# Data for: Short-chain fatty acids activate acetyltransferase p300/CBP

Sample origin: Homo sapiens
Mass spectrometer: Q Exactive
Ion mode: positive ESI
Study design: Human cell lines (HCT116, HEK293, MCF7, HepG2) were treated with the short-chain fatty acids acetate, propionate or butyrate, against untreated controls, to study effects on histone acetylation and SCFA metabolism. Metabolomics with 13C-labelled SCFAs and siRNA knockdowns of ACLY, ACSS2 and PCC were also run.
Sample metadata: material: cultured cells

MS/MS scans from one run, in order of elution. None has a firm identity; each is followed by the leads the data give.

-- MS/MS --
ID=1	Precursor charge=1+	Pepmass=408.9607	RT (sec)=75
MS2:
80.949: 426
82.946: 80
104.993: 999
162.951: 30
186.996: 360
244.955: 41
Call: Reads as salt cluster ion (C8H12O8ClNa6+).

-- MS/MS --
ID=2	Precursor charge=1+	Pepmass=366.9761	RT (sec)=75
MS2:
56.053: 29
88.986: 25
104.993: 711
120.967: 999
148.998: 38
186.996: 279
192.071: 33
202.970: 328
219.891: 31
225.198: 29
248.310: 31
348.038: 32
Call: Reads as salt cluster ion (C6H12O10PNa4+).

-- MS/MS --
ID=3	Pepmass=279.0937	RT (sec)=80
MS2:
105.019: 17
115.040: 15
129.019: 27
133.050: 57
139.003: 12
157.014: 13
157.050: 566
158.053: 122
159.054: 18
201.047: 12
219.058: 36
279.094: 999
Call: Ion formula probably C18H16OP+.

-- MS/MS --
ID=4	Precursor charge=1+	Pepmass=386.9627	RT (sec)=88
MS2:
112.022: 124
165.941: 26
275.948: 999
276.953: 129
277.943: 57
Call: Likely inorganic or metal-containing ion.

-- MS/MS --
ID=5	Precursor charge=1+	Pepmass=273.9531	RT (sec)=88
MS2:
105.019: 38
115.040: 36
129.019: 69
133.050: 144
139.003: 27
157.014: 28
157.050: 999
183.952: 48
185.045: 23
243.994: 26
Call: No confident formula. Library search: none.

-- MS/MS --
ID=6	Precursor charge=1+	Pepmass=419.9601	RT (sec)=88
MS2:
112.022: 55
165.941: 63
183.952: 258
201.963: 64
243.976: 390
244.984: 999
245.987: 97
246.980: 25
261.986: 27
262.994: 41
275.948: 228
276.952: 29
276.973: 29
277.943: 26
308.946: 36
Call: Likely inorganic or metal-containing ion.

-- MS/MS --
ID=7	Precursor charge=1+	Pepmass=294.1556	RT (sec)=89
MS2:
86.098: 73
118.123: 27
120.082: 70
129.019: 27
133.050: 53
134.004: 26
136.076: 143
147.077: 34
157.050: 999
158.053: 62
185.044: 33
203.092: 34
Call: [M+NH4]+ of C12H20O7; best candidate, uncertain: Triethyl citrate, CCOC(=O)CC(O)(CC(=O)OCC)C(=O)OCC.
Structure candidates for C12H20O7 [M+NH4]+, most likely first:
  Triethyl citrate, CCOC(=O)CC(O)(CC(=O)OCC)C(=O)OCC 69%
  other 31%

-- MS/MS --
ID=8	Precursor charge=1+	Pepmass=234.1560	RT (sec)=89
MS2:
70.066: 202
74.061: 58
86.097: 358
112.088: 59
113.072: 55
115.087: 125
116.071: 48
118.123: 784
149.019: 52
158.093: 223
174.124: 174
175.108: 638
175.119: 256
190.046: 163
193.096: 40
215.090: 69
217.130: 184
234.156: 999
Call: Neutral losses: NH3 to 217.130. Low-mass fragments fit 158.093 C6H12N3O2+, 115.087 C5H11N2O+, 113.072 C5H9N2O+, 112.088 C5H10N3+. No confident formula. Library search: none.

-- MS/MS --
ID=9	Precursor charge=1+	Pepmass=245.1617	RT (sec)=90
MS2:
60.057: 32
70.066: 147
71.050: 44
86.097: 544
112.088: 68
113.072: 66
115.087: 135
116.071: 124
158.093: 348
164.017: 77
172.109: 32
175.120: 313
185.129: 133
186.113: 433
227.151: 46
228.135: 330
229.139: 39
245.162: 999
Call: Tentatively C4:0 N-Acyl Arginine, CCCC(=O)NC(CCCNC(=N)N)C(=O)O or a related isomer (C10H20N4O3, [M+H]+). The candidate was generated in silico. Class: Carboxylic acids and derivatives.
Peak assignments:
  70.066 C4H8N+
  71.050 C4H7O+
  86.097 C5H12N+
  112.088 C5H10N3+
  113.072 C5H9N2O+
  115.087 C5H11N2O+
  116.071 C5H10NO2+
  158.093 C6H12N3O2+ (C4H9NO lost)
  172.109 C7H14N3O2+ (C3H7NO lost)
  175.120 C6H15N4O2+ (C4H6O lost)
  185.129 C9H17N2O2+ (CH4N2O lost)
  186.113 C9H16NO3+ (CH5N3 lost)
  227.151 C10H19N4O2+ (H2O lost)
  228.135 C10H18N3O3+ (NH3 lost)
  245.162 precursor
Structure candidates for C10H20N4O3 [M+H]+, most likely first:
  C4:0 N-Acyl Arginine, CCCC(=O)NC(CCCNC(=N)N)C(=O)O (in silico) 56%
  other 44%

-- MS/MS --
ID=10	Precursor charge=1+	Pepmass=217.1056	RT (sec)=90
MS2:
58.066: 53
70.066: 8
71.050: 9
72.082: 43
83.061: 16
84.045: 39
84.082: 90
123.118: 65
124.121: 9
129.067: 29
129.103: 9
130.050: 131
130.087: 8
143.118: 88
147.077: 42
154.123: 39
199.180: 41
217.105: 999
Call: Low-mass fragments fit 147.077 C5H11N2O3+. No confident formula. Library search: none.

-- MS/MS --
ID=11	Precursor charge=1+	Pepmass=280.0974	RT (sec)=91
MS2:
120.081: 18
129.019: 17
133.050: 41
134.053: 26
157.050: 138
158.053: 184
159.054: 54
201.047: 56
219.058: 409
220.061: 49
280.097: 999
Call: Ion formula probably C18H16OP+. The selected precursor is its M+1 isotope peak.

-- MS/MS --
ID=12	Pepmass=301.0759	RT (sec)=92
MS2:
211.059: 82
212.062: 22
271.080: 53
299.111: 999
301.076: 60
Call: Ion formula probably C18H15NaOP+. This ion alone may not settle the call. Much of the strong signal is not assigned to this ion.

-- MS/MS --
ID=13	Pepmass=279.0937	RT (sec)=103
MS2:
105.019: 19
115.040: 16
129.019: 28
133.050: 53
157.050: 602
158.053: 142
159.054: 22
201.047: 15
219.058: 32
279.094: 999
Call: Ion formula probably C18H16OP+.

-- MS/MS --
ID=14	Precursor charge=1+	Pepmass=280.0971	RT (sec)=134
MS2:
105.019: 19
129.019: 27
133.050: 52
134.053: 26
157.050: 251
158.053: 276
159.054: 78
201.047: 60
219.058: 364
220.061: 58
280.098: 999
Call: Ion formula probably C18H16OP+. The selected precursor is its M+1 isotope peak.

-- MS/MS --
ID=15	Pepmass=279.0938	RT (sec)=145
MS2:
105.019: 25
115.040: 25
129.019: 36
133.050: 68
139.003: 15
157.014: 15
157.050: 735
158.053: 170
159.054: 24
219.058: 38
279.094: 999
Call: Ion formula probably C18H16OP+.

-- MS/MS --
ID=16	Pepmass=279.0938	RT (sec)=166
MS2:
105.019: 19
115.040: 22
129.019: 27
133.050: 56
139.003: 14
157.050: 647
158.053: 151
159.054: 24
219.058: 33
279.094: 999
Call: Ion formula probably C18H16OP+.

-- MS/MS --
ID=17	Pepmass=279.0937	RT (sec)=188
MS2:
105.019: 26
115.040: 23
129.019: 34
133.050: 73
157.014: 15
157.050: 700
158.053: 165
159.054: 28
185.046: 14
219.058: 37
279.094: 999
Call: Ion formula probably C18H16OP+.

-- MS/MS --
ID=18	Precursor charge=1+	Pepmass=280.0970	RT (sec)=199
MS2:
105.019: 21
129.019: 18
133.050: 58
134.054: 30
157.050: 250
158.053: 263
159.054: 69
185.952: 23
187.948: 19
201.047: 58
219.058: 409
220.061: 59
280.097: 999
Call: Ion formula probably C18H16OP+. The selected precursor is its M+1 isotope peak.

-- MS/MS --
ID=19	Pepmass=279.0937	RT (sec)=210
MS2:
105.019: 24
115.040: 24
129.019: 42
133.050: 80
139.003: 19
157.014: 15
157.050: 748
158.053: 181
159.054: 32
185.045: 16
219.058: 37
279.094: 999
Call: Ion formula probably C18H16OP+.

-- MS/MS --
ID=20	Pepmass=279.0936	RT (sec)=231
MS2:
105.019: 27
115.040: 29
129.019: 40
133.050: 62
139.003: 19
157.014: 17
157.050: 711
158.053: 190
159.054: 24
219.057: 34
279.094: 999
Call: Ion formula probably C18H16OP+.

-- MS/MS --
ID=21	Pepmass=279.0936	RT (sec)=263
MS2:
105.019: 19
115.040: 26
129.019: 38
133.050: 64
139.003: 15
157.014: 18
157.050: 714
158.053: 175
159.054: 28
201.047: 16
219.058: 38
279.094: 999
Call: Ion formula probably C18H16OP+.

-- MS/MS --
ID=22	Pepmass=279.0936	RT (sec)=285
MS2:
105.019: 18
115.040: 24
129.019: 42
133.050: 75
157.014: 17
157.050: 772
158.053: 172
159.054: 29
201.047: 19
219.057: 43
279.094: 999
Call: Ion formula probably C18H16OP+.

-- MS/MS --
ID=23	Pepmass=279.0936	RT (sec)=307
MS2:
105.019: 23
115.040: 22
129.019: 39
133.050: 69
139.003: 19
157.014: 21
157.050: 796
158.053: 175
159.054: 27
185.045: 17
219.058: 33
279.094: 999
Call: Ion formula probably C18H16OP+.

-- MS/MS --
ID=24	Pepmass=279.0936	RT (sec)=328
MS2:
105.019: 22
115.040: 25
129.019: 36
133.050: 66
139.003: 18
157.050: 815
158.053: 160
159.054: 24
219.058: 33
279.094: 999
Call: Ion formula probably C18H16OP+.

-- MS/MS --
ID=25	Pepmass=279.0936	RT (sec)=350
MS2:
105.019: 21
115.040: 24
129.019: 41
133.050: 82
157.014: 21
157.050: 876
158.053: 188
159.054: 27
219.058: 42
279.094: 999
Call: Ion formula probably C18H16OP+. Much of the strong signal is not assigned to this ion.
